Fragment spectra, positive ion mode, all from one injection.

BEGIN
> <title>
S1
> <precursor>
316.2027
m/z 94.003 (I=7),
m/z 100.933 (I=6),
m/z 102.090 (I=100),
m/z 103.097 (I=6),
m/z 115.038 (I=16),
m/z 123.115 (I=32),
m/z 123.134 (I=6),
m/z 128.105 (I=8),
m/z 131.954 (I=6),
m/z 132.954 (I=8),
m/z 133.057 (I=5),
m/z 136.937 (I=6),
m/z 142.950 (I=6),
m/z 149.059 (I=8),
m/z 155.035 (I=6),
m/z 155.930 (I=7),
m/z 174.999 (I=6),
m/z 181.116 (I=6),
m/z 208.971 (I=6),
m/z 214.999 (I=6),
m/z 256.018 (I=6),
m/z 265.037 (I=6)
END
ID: Low-mass fragments fit 103.097 C3H11N4+. Tentative formulas, best first: C16H31NO3P+ (44% of fragment height). Observed at 143 s.

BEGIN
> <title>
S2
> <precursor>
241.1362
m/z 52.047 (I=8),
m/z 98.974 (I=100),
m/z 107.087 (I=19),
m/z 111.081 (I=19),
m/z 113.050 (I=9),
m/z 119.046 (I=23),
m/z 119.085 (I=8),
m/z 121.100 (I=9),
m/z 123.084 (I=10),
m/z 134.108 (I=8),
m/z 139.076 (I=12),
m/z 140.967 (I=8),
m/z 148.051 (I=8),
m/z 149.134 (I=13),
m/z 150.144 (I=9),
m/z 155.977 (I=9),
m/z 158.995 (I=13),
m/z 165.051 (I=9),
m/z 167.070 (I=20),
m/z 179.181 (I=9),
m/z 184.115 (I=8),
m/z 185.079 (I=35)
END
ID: Low-mass fragments fit 149.134 C11H17+, 107.087 C8H11+. Observed at 324 s.

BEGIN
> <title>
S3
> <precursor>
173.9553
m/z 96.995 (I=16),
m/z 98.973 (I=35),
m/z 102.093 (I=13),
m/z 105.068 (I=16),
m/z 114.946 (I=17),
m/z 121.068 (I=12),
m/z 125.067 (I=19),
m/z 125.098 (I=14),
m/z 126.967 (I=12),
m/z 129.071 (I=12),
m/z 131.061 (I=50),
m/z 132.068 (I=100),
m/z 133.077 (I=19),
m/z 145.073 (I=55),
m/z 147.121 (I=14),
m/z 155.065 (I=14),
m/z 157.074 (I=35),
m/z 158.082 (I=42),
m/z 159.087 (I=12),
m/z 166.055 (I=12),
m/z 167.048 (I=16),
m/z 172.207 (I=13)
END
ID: No annotation. Observed at 273 s.

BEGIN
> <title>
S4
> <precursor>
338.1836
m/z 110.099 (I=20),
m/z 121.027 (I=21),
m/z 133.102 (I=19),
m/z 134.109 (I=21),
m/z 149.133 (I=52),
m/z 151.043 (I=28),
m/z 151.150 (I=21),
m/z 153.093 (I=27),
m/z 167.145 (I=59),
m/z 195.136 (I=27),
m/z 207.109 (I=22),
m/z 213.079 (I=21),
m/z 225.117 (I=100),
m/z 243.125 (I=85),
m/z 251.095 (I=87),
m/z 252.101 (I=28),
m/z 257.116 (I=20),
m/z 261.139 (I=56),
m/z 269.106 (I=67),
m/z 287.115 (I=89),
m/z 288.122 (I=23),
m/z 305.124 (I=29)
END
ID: Low-mass fragments fit 151.150 C11H19+. Tentative formulas, best first: C20H24N3O2+ (74% of fragment height). Observed at 362 s.

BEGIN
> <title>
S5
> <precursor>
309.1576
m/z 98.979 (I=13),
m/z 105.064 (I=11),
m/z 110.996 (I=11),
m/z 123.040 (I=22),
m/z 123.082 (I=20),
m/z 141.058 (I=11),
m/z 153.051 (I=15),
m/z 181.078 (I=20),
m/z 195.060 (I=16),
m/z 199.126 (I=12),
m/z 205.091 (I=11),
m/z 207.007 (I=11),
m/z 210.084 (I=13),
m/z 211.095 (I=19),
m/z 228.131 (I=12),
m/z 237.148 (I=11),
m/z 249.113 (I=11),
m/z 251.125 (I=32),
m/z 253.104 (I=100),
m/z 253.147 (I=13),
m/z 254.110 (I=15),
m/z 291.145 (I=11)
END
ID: Low-mass fragments fit 123.082 C8H11O+, 105.064 C3H9N2O2+. Observed at 285 s.

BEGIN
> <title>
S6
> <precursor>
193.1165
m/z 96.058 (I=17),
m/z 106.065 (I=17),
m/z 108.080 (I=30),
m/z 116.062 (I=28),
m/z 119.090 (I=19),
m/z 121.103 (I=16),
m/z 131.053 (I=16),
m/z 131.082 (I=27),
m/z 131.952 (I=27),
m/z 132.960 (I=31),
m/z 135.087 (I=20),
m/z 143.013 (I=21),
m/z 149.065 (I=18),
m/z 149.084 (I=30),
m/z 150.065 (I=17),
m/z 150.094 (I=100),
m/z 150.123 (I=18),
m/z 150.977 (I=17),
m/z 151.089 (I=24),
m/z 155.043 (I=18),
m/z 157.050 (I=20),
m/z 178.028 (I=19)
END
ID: Unassigned. Observed at 252 s.

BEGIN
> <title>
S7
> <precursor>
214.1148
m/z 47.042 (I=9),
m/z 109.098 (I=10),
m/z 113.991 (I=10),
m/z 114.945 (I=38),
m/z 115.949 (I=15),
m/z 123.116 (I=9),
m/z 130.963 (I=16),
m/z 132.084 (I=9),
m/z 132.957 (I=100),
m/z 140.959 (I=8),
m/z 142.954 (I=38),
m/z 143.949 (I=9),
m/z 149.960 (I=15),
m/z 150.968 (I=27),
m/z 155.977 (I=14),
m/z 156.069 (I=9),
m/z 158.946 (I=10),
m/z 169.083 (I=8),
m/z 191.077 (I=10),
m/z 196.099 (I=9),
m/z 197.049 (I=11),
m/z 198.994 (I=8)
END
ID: Unassigned. Observed at 311 s.

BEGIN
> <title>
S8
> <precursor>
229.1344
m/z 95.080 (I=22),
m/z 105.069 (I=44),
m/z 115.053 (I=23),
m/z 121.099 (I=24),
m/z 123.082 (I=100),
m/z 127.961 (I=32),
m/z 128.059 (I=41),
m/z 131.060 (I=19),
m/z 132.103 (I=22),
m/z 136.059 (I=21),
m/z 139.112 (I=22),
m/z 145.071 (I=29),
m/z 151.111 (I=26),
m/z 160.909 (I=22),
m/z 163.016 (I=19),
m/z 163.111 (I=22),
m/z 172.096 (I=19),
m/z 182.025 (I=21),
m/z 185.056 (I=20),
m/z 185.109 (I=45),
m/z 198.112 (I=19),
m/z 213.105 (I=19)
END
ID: Tentative formulas, best first: C14H17N2O+ (45% of fragment height). Observed at 268 s.

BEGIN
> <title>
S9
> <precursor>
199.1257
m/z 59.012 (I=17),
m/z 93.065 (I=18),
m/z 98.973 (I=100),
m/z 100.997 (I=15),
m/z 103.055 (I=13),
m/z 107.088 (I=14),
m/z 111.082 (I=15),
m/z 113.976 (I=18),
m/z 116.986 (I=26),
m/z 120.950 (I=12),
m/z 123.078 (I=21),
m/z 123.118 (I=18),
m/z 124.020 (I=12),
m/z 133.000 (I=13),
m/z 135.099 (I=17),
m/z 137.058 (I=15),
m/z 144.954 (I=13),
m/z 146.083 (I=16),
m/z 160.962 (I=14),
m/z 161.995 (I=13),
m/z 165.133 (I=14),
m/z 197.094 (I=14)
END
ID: Low-mass fragments fit 123.118 C9H15+. Observed at 246 s.

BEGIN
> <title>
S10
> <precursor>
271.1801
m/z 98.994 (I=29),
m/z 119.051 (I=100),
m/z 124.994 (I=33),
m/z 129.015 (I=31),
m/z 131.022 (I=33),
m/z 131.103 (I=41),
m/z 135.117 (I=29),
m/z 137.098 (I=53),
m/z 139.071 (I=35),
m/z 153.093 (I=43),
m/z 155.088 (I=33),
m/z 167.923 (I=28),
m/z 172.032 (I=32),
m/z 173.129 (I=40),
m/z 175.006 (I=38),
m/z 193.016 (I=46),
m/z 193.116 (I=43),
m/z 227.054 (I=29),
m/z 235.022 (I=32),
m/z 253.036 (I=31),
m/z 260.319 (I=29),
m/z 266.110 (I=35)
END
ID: Low-mass fragments fit 137.098 C9H13O+. Observed at 319 s.

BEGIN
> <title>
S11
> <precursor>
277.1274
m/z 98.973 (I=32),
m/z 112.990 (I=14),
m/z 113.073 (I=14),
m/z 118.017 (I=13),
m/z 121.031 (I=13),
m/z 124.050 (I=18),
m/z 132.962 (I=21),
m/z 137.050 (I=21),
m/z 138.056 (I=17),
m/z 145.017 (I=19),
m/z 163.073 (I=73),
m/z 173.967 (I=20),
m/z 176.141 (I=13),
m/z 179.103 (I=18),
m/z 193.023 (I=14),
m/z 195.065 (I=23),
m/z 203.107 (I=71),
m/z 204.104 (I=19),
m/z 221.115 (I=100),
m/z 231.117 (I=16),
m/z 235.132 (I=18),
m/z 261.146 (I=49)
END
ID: Tentative composition C12H21O7+. A better scan would help confirm this. Much of the strong signal is not assigned to this ion. Observed at 278 s.

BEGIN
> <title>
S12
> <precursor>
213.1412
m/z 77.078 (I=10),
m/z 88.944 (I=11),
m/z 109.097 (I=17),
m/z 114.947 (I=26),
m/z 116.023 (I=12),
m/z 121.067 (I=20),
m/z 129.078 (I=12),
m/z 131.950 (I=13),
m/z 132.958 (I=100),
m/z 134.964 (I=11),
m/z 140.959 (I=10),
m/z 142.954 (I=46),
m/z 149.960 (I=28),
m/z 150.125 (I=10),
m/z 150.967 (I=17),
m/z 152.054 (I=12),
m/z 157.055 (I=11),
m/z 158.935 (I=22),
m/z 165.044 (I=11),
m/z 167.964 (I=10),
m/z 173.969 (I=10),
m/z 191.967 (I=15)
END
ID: No annotation. Observed at 234 s.

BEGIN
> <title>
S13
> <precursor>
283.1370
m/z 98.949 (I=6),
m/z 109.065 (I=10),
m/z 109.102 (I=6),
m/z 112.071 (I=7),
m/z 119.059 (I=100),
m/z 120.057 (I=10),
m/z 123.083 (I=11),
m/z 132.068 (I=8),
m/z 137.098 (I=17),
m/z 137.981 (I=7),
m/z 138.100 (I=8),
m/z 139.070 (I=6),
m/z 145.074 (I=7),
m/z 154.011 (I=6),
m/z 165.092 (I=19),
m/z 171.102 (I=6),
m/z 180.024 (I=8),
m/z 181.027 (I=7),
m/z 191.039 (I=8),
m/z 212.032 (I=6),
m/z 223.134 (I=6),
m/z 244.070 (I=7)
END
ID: Low-mass fragments fit 109.102 C8H13+. Observed at 219 s.

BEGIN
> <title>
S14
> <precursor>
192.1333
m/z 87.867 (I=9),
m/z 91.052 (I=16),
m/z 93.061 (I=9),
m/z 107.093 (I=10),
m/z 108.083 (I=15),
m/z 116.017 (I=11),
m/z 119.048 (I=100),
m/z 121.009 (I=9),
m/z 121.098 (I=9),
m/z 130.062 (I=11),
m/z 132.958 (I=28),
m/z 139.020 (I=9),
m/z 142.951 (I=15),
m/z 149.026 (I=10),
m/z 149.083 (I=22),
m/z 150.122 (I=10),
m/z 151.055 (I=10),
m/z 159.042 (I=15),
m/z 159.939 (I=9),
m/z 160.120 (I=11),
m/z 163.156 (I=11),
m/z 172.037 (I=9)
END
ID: Low-mass fragments fit 150.122 C5H16N3O2+. Observed at 313 s.

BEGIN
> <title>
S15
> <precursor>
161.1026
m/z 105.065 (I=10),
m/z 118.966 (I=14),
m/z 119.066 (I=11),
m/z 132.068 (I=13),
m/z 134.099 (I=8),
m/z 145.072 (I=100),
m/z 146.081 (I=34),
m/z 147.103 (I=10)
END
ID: Low-mass fragments fit 105.065 C3H9N2O2+. Tentative formulas, best first: C5H13N4O2+ (53% of fragment height). Observed at 537 s.

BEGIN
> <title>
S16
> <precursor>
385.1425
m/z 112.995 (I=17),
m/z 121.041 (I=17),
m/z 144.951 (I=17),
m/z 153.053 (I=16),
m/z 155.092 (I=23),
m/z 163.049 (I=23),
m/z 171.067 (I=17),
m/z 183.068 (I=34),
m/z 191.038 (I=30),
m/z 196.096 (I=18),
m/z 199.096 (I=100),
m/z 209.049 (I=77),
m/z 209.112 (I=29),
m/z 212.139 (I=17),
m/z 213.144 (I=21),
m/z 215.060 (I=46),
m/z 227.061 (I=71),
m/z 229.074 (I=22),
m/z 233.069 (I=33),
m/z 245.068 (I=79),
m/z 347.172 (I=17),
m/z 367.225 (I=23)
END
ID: Precursor loses C6H8O6 to 209.112. Observed at 222 s.

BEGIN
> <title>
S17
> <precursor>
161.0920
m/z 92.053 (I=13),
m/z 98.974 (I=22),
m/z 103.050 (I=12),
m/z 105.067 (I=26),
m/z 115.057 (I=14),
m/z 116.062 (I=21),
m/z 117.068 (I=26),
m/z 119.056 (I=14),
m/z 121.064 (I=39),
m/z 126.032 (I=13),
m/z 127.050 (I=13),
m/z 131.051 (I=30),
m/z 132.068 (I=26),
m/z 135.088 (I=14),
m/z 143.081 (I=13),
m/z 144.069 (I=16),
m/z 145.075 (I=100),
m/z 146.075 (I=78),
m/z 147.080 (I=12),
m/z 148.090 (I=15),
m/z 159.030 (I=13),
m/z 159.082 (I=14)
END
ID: Tentative composition C6H13N2O3+. Much of the strong signal is not assigned to this ion. Observed at 353 s.

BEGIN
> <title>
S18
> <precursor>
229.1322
m/z 123.083 (I=33),
m/z 132.087 (I=13),
m/z 133.025 (I=13),
m/z 136.091 (I=13),
m/z 137.095 (I=35) C9H13O+,
m/z 138.061 (I=15),
m/z 141.004 (I=13),
m/z 142.073 (I=13),
m/z 144.067 (I=18),
m/z 156.070 (I=13),
m/z 159.089 (I=17),
m/z 171.093 (I=83) C11H11N2+,
m/z 172.099 (I=70),
m/z 177.127 (I=23),
m/z 181.081 (I=18),
m/z 186.115 (I=100),
m/z 187.121 (I=22),
m/z 189.086 (I=21),
m/z 195.067 (I=14),
m/z 196.102 (I=23),
m/z 211.122 (I=76) C14H15N2+,
m/z 229.134 (I=55) C14H17N2O+ (precursor)
END
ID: Tentative composition C14H17N2O+. Observed at 307 s.

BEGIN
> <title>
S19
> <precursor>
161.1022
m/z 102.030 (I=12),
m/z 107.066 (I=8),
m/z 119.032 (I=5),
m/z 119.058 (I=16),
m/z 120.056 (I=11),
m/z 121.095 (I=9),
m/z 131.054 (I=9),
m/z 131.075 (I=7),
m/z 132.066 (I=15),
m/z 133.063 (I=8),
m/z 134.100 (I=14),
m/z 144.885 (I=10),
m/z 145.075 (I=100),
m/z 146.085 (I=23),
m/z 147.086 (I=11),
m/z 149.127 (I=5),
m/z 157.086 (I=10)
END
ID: Precursor loses C3H9N to 102.030. Observed at 564 s.

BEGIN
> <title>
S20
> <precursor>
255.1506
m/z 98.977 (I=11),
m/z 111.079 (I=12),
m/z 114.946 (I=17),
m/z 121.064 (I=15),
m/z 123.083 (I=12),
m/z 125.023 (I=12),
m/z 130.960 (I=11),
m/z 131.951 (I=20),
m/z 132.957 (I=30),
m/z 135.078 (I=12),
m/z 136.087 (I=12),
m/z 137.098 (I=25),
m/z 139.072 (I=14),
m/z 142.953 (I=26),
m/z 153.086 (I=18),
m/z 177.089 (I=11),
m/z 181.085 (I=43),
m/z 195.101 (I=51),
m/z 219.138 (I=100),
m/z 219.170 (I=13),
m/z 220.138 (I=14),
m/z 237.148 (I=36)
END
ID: Low-mass fragments fit 137.098 C9H13O+. Observed at 289 s.

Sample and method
MS platform: impact
Extract: aerosol headspace collection
Material: sea spray aerosol
Method: injection 10 uL
Project: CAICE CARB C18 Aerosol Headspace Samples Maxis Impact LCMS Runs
